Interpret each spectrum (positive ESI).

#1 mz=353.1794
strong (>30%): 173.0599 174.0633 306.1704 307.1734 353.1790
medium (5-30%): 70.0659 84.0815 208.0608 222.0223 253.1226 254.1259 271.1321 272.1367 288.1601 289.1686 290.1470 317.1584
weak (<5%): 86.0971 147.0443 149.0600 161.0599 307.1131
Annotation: By mass alone: 84.0815 C5H10N+, 70.0659 C4H8N+. It comes off at 576 s.

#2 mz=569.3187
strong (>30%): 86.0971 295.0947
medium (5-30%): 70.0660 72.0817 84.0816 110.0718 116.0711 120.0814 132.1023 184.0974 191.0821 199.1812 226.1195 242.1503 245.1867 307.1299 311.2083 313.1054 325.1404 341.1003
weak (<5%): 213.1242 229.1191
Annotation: By mass alone: 120.0814 C8H10N+, 116.0711 C5H10NO2+, 110.0718 C5H8N3+, 86.0971 C5H12N+, 84.0816 C5H10N+, 72.0817 C4H10N+, 70.0660 C4H8N+. Tentative formulas, best first: C27H45N4O9+, score 0.09. It comes off at 579 s.

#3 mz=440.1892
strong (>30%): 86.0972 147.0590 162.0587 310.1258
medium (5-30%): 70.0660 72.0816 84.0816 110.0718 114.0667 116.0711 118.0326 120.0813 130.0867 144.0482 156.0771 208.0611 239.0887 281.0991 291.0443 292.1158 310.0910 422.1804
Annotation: Precursor loses H2O to 422.1804. By mass alone: 156.0771 C6H10N3O2+, 120.0813 C8H10N+, 116.0711 C5H10NO2+, 114.0667 C4H8N3O+, 110.0718 C5H8N3+, 86.0972 C5H12N+, 84.0816 C5H10N+, 72.0816 C4H10N+, 70.0660 C4H8N+. It comes off at 582 s.

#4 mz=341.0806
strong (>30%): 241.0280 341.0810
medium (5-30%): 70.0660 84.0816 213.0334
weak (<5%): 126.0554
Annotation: Tentative formulas, best first: C14H17N2O6S+, score 0.70; C16H14N4O3P+, score 0.12. If right, neutral C14H16N2O6S, [M+H]+. Under C14H17N2O6S+: peaks explained: 241.0280 C9H9N2O4S+, 213.0334 C8H9N2O3S+, 126.0554 C6H8NO2+, 84.0816 C5H10N+, 70.0660 C4H8N+. It comes off at 583 s.

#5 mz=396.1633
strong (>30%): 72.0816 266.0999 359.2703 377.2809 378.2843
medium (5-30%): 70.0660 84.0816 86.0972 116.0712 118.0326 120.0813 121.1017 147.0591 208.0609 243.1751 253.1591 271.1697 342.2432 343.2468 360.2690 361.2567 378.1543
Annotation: Precursor loses H2O to 378.1543. By mass alone: 121.1017 C9H13+, 120.0813 C8H10N+, 116.0712 C5H10NO2+, 86.0972 C5H12N+, 84.0816 C5H10N+, 72.0816 C4H10N+, 70.0660 C4H8N+. It comes off at 586 s.

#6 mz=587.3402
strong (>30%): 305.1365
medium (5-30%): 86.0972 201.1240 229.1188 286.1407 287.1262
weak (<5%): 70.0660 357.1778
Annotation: Ion C26H47N6O9+, likely [M+H]+ of C26H46N6O9; structure open. Likely class: Carboxylic acids and derivatives. A better scan would help confirm this. It comes off at 593 s.
Annotated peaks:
- 70.0660 C4H8N+
- 86.0972 C5H12N+
- 201.1240 C9H17N2O3+
- 229.1188 C10H17N2O4+
- 286.1407 C12H20N3O5+
- 357.1778 C15H25N4O6+

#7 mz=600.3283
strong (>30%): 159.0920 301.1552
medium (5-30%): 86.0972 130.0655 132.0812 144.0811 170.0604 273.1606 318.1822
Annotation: Best ion formula, uncertain: C27H46N5O10+. Another ion of the same compound would help confirm this. It comes off at 593 s.
Annotated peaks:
- 86.0972 C5H12N+
- 130.0655 C9H8N+
- 132.0812 C9H10N+
- 144.0811 C10H10N+
- 159.0920 C10H11N2+
- 170.0604 C11H8NO+
- 273.1606 C16H21N2O2+
- 301.1552 C17H21N2O3+
- 318.1822 C17H24N3O3+

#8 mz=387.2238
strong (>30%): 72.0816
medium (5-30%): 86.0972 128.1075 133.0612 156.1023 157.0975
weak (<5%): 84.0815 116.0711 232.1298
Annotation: Ion C17H31N4O6+, likely [M+H]+ of C17H30N4O6; structure open. It comes off at 606 s.
Annotated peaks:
- 72.0816 C4H10N+
- 84.0815 C5H10N+
- 86.0972 C5H12N+
- 116.0711 C5H10NO2+
- 128.1075 C7H14NO+
- 133.0612 C4H9N2O3+
- 156.1023 C8H14NO2+
- 157.0975 C7H13N2O2+
- 232.1298 C9H18N3O4+

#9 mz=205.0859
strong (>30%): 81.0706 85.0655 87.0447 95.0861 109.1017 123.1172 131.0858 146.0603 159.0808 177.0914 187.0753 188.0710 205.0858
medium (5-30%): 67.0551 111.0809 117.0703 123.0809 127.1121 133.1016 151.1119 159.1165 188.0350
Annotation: The ion is C12H13O3+. It comes off at 613 s.
Annotated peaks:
- 67.0551 C5H7+
- 81.0706 C6H9+
- 85.0655 C5H9O+
- 87.0447 C4H7O2+
- 117.0703 C9H9+ (C3H4O3 lost)
- 123.0809 C8H11O+ (C4H2O2 lost)
- 131.0858 C10H11+ (C2H2O3 lost)
- 133.1016 C10H13+ (C2O3 lost)
- 159.0808 C11H11O+ (CH2O2 lost)
- 177.0914 C11H13O2+ (CO lost)
- 187.0753 C12H11O2+ (H2O lost)
- 205.0858 precursor

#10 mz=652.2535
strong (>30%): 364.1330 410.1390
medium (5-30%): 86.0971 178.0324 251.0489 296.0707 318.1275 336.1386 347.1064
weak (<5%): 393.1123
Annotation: By mass alone: 86.0971 C5H12N+. Tentative formulas, best first: C36H39NNaO9+, score 0.13. It comes off at 622 s.

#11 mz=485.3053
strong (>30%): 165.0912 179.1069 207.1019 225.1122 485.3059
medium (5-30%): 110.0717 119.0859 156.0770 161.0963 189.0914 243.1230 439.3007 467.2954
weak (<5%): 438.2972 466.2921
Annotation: By mass alone: 156.0770 C6H10N3O2+, 119.0859 C9H11+, 110.0717 C5H8N3+. It comes off at 622 s.

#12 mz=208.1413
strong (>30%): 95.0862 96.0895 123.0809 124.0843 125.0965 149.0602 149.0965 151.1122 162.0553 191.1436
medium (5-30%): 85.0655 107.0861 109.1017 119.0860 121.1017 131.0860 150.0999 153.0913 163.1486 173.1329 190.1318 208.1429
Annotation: The ion is C13H19O2+. What was isolated is the M+1 isotope of that ion. It comes off at 627 s.

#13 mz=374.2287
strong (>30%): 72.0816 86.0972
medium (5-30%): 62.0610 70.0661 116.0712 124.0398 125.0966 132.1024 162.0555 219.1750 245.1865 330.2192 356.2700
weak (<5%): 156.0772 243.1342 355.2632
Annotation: Best ion formula, uncertain: C17H32N3O6+. It comes off at 630 s.
Annotated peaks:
- 62.0610 C2H8NO+
- 70.0661 C4H8N+
- 72.0816 C4H10N+
- 86.0972 C5H12N+
- 116.0712 C5H10NO2+
- 124.0398 C6H6NO2+
- 125.0966 C8H13O+
- 132.1024 C6H14NO2+
- 156.0772 C6H10N3O2+
- 162.0555 C9H8NO2+
- 219.1750 C15H23O+
- 243.1342 C11H19N2O4+
- 245.1865 C12H25N2O3+

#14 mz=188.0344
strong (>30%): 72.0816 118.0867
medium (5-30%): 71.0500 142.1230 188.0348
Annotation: Best ion formula, uncertain: C10H6NO3+. Another ion of the same compound would help confirm this. Some main peaks are unassigned, so the spectrum may be mixed. It comes off at 645 s.

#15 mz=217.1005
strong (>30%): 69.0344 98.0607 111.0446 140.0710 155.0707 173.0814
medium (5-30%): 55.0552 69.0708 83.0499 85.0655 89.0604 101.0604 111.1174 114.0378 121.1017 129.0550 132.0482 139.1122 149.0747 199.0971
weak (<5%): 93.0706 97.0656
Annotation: Ion C9H17N2O2S+, likely [M+H]+ of C9H16N2O2S; structure open. Likely class: Carboxylic acids and derivatives. It comes off at 656 s.
Annotated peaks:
- 55.0552 C4H7+
- 69.0344 C4H5O+
- 69.0708 C5H9+
- 83.0499 C5H7O+
- 85.0655 C5H9O+
- 93.0706 C7H9+
- 97.0656 C6H9O+
- 98.0607 C5H8NO+
- 101.0604 C5H9O2+
- 111.0446 C6H7O2+
- 111.1174 C8H15+
- 114.0378 C5H8NS+
- 121.1017 C9H13+ (H4N2O2S lost)
- 132.0482 C5H10NOS+ (C4H7NO lost)
- 139.1122 C9H15O+ (H2N2OS lost)
- 140.0710 C7H10NO2+ (C2H7NS lost)
- 149.0747 C5H13N2OS+ (C4H4O lost)

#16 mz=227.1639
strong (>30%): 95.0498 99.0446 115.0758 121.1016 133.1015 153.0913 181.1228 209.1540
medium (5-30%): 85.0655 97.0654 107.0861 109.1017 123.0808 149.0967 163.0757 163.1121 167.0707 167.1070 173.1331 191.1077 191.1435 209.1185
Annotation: Ion C13H23O3+, likely [M+H]+ of C13H22O3; structure open. It comes off at 658 s.
Annotated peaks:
- 85.0655 C5H9O+
- 95.0498 C6H7O+
- 97.0654 C6H9O+
- 99.0446 C5H7O2+
- 107.0861 C8H11+
- 109.1017 C8H13+
- 115.0758 C6H11O2+
- 121.1016 C9H13+
- 123.0808 C8H11O+
- 133.1015 C10H13+ (C3H10O3 lost)
- 149.0967 C10H13O+ (C3H10O2 lost)
- 153.0913 C9H13O2+ (C4H10O lost)
- 163.1121 C11H15O+ (C2H8O2 lost)
- 167.1070 C10H15O2+ (C3H8O lost)
- 173.1331 C13H17+ (3 H2O lost)
- 181.1228 C11H17O2+ (C2H6O lost)
- 191.1435 C13H19O+ (2 H2O lost)
- 209.1540 C13H21O2+ (H2O lost)

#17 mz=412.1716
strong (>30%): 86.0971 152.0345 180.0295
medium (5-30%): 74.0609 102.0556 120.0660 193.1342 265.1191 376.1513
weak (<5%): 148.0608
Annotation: Tentative formulas, best first: C18H26N3O8+, score 0.83. If right, neutral C18H25N3O8, [M+H]+. Under C18H26N3O8+: main product ions: 376.1513 C18H22N3O6+, 265.1191 C13H17N2O4+, 193.1342 C11H17N2O+, 180.0295 C8H6NO4+, 152.0345 C7H6NO3+, 148.0608 C5H10NO4+, 120.0660 C4H10NO3+, 102.0556 C4H8NO2+, 86.0971 C5H12N+, 74.0609 C3H8NO+. It comes off at 659 s.

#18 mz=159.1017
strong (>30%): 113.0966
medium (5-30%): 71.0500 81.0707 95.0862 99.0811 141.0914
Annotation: Likely 5-Oxooctanoic acid, CCCC(=O)CCCC(=O)O (C8H14O3, [M+H]+). It comes off at 670 s.
Ranked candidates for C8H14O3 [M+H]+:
- 5-Oxooctanoic acid, CCCC(=O)CCCC(=O)O (77%)
- something else (23%)
Annotated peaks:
- 71.0500 C4H7O+ from *C(=O)CCC
- 81.0707 C6H9+ (C2H6O3 lost)
- 95.0862 C7H11+ (CH2O2 + H2O lost)
- 99.0811 C6H11O+ from *CCC(=O)CCC
- 113.0966 C7H13O+ (CH2O2 lost)
- 141.0914 C8H13O2+ (H2O lost)

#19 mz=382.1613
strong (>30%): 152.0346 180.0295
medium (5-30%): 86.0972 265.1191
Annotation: Ion C17H24N3O7+, likely [M+H]+ of C17H23N3O7; structure open. It comes off at 673 s.
Annotated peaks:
- 86.0972 C5H12N+
- 152.0346 C7H6NO3+
- 180.0295 C8H6NO4+
- 265.1191 C13H17N2O4+

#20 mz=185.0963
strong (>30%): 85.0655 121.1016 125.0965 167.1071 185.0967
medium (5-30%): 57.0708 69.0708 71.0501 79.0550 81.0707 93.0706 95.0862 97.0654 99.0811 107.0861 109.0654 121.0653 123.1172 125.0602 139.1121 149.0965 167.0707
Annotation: The ion is C13H13O+. Possibly formed in the source. It comes off at 675 s.

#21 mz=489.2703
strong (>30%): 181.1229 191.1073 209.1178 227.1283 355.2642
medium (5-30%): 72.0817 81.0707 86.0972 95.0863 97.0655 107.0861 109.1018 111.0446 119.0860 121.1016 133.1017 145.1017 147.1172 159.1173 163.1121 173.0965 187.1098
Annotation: By mass alone: 159.1173 C12H15+, 147.1172 C11H15+, 145.1017 C11H13+, 133.1017 C10H13+, 121.1016 C9H13+, 119.0860 C9H11+, 111.0446 C6H7O2+, 109.1018 C8H13+, 107.0861 C8H11+, 97.0655 C6H9O+, 95.0863 C7H11+, 86.0972 C5H12N+, 81.0707 C6H9+, 72.0817 C4H10N+. It comes off at 696 s.

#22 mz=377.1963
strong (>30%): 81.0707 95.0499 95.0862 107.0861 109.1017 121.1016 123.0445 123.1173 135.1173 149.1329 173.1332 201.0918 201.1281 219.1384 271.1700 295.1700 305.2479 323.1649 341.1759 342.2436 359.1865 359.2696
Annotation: Precursor loses H2O to 359.1865, 2 H2O to 341.1759, 3 H2O to 323.1649. By mass alone: 173.1332 C13H17+, 149.1329 C11H17+, 135.1173 C10H15+, 123.1173 C9H15+, 123.0445 C7H7O2+, 121.1016 C9H13+, 109.1017 C8H13+, 107.0861 C8H11+, 95.0862 C7H11+, 95.0499 C6H7O+, 81.0707 C6H9+. It comes off at 697 s.

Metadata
Organism: Mus musculus
Acquired on: Q-Exactive
Study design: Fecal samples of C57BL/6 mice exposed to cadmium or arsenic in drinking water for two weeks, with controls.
Sample: method: nanoLC Q-Exactive positive DDA; time: 2 weeks exposure; strain: C57BL/6; medium: drinking water; material: feces
Dataset: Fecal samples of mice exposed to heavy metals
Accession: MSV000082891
